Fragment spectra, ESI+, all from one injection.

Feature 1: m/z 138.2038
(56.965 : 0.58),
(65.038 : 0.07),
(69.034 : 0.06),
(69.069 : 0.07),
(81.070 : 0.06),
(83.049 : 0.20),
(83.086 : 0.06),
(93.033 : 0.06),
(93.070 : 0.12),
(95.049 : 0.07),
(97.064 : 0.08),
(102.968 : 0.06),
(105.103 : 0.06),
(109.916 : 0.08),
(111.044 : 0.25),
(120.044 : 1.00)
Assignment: Not annotated. Observed at 8.5 min.

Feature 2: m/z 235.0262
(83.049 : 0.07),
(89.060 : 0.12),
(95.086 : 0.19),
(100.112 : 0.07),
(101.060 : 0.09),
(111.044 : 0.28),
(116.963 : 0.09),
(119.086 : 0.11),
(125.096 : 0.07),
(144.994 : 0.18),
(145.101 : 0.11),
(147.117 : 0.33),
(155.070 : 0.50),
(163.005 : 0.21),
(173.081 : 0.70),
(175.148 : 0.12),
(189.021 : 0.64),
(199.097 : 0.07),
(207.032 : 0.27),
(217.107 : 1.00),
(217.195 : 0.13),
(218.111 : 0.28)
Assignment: Neutral losses: CO to 207.032, CH2O2 to 189.021, SO3 to 155.070. Low-mass fragments fit 155.070 C8H11O3+, 111.044 C6H7O2+, 101.060 C5H9O2+, 95.086 C7H11+, 89.060 C4H9O2+. Observed at 8.8 min.

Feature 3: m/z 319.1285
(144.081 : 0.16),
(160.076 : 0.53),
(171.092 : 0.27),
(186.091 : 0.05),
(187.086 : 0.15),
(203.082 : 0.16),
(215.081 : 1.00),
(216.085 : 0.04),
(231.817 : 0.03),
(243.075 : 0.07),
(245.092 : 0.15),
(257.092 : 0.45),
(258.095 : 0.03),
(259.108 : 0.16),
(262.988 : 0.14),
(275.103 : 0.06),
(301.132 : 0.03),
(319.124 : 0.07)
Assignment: Tentative formulas, best first: C16H19N2O5+ (83% of fragment height). Top candidate: [M+H]+ of C16H18N2O5. Under C16H19N2O5+: fragment formulas: 275.103 C14H15N2O4+, 259.108 C14H15N2O3+, 257.092 C14H13N2O3+, 245.092 C13H13N2O3+, 243.075 C13H11N2O3+, 215.081 C12H11N2O2+, 203.082 C11H11N2O2+, 187.086 C11H11N2O+, 186.091 C12H12NO+, 171.092 C11H11N2+, 160.076 C10H10NO+, 144.081 C10H10N+. Neutral losses: C2H4O2 to 259.108, C5H8O4 to 187.086. Observed at 8.5 min.

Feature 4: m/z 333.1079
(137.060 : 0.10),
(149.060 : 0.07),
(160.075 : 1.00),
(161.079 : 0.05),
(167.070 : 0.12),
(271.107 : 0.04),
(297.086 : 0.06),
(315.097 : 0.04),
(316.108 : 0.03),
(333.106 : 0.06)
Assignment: Tentative formulas, best first: C16H17N2O6+ (87% of fragment height). Top candidate: [M+H]+ of C16H16N2O6. Under C16H17N2O6+: main product ions: 297.086 C16H13N2O4+, 167.070 C9H11O3+, 160.075 C10H10NO+, 149.060 C9H9O2+, 137.060 C8H9O2+. Observed at 8.7 min.

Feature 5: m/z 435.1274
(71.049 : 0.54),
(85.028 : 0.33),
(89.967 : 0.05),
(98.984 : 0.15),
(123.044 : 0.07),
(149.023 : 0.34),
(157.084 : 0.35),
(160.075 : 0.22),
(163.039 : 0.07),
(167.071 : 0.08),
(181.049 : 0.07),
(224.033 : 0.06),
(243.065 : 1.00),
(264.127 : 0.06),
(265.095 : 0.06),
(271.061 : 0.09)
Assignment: Ion C21H23O10+, likely [M+H]+ of C21H22O10; structure open. (p = 0.71). Observed at 8.5 min.
Possible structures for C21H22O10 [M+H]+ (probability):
Engeletin, CC1OC(OC2C(=O)c3c(O)cc(O)cc3OC2c2ccc(O)cc2)C(O)C(O)C1O, p=43%
none of these, p=57%
Peak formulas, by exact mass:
71.049: C4H7O+
85.028: C4H5O2+
123.044: C7H7O2+
149.023: C8H5O3+
163.039: C9H7O3+
167.071: C9H11O3+
181.049: C9H9O4+
243.065: C14H11O4+
271.061: C15H11O5+

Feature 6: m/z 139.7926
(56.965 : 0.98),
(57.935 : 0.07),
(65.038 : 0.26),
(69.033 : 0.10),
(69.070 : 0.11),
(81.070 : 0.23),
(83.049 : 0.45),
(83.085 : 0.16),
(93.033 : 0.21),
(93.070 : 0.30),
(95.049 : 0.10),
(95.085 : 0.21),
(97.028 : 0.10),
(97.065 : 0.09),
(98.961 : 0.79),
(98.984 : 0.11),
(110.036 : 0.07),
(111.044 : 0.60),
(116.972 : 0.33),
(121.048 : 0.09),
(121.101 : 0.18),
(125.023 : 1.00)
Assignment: Unknown. Observed at 8.7 min.

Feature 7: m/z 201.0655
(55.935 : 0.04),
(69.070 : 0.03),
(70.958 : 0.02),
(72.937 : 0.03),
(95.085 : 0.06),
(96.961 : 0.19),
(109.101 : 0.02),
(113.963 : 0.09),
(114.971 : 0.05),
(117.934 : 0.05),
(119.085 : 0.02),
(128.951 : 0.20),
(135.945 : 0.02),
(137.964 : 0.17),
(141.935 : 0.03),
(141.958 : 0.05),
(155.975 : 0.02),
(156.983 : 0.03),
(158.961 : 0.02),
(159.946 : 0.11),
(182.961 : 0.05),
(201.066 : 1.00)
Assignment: Low-mass fragments fit 119.085 C9H11+, 95.085 C7H11+, 69.070 C5H9+. Observed at 8.7 min.

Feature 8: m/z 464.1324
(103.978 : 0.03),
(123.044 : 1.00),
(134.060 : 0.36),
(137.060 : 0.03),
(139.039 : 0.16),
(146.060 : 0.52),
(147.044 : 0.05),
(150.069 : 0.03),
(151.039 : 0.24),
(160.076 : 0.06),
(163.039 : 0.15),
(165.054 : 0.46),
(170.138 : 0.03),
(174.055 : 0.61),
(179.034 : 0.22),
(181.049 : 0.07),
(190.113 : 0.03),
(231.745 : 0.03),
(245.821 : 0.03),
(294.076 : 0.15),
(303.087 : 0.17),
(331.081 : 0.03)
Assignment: Tentative formulas, best first: C17H26N3O10S+ (95% of fragment height); C25H22NO8+ (91% of fragment height). Low-mass fragments fit 139.039 C7H7O3+. Observed at 8.6 min.

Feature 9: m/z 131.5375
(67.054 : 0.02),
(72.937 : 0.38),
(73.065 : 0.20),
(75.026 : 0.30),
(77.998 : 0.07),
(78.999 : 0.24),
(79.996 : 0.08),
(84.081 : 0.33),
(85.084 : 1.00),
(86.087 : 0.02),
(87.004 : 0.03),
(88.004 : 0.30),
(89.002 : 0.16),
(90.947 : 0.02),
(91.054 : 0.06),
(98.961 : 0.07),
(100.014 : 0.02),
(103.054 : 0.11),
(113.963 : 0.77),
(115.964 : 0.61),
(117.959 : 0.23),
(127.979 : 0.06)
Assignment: No confident match or formula. Observed at 8.7 min.

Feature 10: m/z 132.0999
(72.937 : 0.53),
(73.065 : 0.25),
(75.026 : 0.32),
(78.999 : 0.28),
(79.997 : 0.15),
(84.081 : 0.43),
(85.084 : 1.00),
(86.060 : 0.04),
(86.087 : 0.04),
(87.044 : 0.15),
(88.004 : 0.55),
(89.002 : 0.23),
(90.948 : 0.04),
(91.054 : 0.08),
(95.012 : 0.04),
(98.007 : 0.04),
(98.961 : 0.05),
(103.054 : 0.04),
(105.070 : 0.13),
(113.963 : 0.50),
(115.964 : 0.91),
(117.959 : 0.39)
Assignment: Low-mass fragments fit 87.044 C4H7O2+, 84.081 C5H10N+, 73.065 C4H9O+. Observed at 8.7 min.

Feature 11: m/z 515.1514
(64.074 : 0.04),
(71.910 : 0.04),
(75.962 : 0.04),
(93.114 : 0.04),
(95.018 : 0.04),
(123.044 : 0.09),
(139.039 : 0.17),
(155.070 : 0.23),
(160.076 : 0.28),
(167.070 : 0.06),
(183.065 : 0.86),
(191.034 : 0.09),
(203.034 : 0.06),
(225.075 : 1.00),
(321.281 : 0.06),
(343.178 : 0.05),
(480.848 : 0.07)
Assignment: Tentative formulas, best first: C21H27N2O13+ (75% of fragment height). Low-mass fragments fit 155.070 C8H11O3+, 139.039 C7H7O3+, 123.044 C7H7O2+. Observed at 8.5 min.

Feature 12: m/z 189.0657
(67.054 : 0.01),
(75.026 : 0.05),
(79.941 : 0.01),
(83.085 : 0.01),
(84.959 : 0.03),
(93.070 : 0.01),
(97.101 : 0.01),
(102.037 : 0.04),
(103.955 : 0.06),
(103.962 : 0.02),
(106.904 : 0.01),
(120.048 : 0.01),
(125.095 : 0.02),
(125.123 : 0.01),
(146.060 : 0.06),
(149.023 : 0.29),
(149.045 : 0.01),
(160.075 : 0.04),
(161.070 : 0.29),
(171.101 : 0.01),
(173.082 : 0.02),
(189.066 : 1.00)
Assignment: Neutral losses: CO to 161.070, HNCO to 146.060. Observed at 8.7 min.

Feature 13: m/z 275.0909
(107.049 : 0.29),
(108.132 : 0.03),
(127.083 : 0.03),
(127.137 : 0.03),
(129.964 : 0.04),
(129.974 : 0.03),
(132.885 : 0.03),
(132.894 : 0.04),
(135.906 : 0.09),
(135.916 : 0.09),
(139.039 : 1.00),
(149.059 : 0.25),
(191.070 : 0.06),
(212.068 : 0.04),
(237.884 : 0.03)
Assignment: [M+H]+ of C15H14O5; best candidate, uncertain: Afzelechin, Oc1ccc(C2Oc3cc(O)cc(O)c3CC2O)cc1. Class: Flavonoids. (p = 0.66). Observed at 8.5 min.
Possible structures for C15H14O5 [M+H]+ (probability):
Afzelechin, Oc1ccc(C2Oc3cc(O)cc(O)c3CC2O)cc1, p=66%
none of these, p=34%
Peak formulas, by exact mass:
107.049: C7H7O+
139.039: C7H7O3+
149.059: C9H9O2+
191.070: C11H11O3+ (loss of C4H4O2)

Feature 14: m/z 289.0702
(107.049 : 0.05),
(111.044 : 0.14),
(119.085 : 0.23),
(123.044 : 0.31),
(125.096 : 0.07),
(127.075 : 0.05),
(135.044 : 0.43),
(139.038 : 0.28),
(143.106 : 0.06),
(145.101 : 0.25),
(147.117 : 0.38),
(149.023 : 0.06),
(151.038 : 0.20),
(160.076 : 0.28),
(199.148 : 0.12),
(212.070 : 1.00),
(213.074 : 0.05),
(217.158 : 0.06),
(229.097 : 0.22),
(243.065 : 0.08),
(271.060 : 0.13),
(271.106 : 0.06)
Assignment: Ion formula C15H13O6+; adduct and structure open. Some main peaks are unassigned, so the spectrum may be mixed. Observed at 8.7 min.

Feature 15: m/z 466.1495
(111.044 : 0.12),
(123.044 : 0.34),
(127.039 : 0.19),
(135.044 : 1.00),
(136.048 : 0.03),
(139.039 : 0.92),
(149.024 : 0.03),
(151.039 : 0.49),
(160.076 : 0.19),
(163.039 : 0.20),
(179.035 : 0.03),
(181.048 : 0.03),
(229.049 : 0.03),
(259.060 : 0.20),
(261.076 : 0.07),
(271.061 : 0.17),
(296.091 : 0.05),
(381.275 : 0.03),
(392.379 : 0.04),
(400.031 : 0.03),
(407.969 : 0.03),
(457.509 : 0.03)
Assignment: Tentative formulas, best first: C25H24NO8+ (84% of fragment height). Under C25H24NO8+: assigned ions: 296.091 C17H14NO4+, 271.061 C15H11O5+, 261.076 C14H13O5+, 259.060 C14H11O5+, 163.039 C9H7O3+, 160.076 C10H10NO+, 151.039 C8H7O3+, 139.039 C7H7O3+, 135.044 C8H7O2+, 127.039 C6H7O3+, 123.044 C7H7O2+, 111.044 C6H7O2+. Observed at 8.8 min.

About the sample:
Organisms in the study include: Aspergillaceae sp., Meruliaceae sp.
MS platform: Q Exactive Plus
Study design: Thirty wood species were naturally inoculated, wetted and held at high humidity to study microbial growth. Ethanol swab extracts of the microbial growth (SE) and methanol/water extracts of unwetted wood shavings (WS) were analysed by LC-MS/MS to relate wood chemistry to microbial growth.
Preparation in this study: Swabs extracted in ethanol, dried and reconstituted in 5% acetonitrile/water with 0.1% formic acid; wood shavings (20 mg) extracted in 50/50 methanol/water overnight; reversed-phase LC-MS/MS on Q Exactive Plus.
Material: unwetted wood shavings
Extract: 50/50 methanol/water
Study: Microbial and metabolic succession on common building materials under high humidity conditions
Keywords: metabolomics, built environment, wood
MassIVE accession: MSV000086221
